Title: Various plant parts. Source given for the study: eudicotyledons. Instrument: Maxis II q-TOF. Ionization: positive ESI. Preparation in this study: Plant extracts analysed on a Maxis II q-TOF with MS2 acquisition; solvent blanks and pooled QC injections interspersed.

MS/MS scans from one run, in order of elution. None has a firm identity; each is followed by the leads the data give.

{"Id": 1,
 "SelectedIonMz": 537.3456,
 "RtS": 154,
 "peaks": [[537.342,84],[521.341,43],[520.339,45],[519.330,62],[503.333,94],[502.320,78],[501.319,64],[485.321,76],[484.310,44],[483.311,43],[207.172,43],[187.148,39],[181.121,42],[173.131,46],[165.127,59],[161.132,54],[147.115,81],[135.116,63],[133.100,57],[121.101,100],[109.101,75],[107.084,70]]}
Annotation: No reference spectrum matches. Formula: undetermined. Low-mass fragments fit 109.101 C8H13+.

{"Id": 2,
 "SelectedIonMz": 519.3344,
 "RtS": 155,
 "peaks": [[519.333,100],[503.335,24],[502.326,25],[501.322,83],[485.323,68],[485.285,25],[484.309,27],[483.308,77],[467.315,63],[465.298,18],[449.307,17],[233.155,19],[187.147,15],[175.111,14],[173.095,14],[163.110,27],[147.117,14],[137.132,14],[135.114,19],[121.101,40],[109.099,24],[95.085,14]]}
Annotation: Best ion formula, uncertain: C30H47O7+. Another ion of the same compound would help confirm this.

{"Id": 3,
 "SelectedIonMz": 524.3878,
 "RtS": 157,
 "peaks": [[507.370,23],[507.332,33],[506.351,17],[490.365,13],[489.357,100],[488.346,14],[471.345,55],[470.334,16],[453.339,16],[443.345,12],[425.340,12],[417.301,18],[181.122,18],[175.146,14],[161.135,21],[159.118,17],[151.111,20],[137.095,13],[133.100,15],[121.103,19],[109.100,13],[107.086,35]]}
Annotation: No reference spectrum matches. Formula: undetermined. Low-mass fragments fit 107.086 C8H11+.

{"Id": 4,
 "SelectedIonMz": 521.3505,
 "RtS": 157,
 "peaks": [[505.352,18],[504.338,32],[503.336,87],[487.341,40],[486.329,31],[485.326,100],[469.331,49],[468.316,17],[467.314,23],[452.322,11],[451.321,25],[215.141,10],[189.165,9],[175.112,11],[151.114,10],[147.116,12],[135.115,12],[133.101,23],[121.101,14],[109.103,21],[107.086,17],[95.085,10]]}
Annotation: Best ion formula, uncertain: C30H49O7+.

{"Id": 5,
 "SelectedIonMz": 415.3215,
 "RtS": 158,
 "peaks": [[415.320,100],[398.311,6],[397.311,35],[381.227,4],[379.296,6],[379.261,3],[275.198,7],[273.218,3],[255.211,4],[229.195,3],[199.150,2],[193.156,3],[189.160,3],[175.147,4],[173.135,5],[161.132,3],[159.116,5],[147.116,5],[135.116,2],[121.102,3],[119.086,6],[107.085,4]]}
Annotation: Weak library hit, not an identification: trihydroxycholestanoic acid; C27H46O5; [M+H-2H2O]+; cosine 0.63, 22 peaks. Formula: undetermined. Mass differences fit H2O to 397.311. Low-mass fragments fit 119.086 C9H11+.

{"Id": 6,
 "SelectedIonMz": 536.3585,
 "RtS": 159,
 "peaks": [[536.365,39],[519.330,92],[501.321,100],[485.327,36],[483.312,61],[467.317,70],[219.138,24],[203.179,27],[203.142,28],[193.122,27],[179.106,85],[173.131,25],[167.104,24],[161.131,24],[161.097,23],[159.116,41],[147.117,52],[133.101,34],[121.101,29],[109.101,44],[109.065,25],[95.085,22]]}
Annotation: Best ion formula, uncertain: C30H50NO7+.
Peaks:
- m/z 95.085 C7H11+
- m/z 109.065 C7H9O+
- m/z 109.101 C8H13+
- m/z 161.097 C11H13O+
- m/z 193.122 C12H17O2+
- m/z 219.138 C14H19O2+
- m/z 483.312 C30H43O5+ (2 H2O + NH3 lost)
- m/z 501.321 C30H45O6+ (H2O + NH3 lost)
- m/z 519.330 C30H47O7+ (NH3 lost)
- m/z 536.365 C30H50NO7+ (precursor)

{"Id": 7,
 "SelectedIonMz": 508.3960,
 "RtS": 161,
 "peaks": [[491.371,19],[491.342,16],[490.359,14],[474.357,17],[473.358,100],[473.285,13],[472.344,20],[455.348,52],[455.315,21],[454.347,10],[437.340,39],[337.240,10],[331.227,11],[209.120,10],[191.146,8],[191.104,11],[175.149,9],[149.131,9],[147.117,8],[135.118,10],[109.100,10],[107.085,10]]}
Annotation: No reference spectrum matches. Formula: undetermined. Mass differences fit NH3 to 491.371, H2O + NH3 to 473.358.

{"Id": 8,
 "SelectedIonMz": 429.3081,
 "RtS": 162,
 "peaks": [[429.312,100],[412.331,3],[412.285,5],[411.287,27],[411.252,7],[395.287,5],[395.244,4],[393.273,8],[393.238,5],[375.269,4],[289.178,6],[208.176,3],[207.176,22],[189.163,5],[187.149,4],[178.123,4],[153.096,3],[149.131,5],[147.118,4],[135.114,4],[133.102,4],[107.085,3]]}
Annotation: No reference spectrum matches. Formula: undetermined. Low-mass fragments fit 107.085 C8H11+.

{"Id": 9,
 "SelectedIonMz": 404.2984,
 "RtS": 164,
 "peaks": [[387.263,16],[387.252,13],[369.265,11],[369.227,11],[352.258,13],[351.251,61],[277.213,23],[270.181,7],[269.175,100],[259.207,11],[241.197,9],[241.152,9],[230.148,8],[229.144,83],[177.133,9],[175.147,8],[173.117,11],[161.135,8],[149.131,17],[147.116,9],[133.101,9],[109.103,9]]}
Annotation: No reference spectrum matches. Formula: undetermined.

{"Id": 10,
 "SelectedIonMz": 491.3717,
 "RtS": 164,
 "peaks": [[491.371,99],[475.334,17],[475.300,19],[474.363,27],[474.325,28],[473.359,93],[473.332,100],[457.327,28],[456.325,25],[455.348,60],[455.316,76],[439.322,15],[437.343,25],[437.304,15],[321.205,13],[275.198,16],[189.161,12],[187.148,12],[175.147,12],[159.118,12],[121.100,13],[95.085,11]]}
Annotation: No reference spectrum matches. Formula: undetermined. Mass differences fit 3 H2O to 437.343. Low-mass fragments fit 95.085 C7H11+.

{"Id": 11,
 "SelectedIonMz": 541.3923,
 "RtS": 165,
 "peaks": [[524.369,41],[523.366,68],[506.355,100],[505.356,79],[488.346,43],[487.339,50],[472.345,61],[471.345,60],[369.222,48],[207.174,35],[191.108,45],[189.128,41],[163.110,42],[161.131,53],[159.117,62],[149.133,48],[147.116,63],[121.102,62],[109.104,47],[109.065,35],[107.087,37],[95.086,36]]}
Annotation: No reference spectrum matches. Formula: undetermined. Mass differences fit NH3 to 524.369, H2O + NH3 to 506.355. Low-mass fragments fit 107.087 C8H11+, 95.086 C7H11+.

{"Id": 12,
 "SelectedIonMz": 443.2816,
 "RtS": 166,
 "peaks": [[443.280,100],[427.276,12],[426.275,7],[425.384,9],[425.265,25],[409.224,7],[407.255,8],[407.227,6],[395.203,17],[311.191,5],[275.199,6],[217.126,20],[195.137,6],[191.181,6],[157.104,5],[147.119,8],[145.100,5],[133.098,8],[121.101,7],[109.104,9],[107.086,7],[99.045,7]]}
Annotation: Best ion formula, uncertain: C27H39O5+.

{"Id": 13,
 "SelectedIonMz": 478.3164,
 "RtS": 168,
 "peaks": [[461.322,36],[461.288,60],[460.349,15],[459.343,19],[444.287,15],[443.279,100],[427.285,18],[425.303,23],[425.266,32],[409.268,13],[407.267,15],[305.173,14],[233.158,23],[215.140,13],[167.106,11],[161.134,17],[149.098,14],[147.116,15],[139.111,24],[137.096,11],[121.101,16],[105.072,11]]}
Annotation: Best ion formula, uncertain: C27H44NO6+. A better scan would help confirm this.

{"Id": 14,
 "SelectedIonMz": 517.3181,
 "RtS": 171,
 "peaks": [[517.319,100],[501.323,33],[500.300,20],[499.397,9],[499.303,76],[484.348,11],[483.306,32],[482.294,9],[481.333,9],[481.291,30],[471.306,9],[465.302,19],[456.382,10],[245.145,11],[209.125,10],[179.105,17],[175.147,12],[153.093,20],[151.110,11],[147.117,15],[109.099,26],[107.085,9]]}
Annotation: The ion is C30H45O7+.

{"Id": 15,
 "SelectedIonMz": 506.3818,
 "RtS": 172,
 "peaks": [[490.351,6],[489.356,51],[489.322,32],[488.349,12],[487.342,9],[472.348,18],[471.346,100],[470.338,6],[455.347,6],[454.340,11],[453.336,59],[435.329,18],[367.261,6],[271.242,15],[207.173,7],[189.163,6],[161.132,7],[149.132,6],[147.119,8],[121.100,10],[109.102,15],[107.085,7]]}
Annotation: Best ion formula, uncertain: C30H52NO5+.
Peaks:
- m/z 107.085 C8H11+
- m/z 109.102 C8H13+
- m/z 271.242 C20H31+
- m/z 435.329 C30H43O2+ (H9NO3 lost)
- m/z 453.336 C30H45O3+ (2 H2O + NH3 lost)
- m/z 471.346 C30H47O4+ (H2O + NH3 lost)
- m/z 488.349 C30H48O5+•
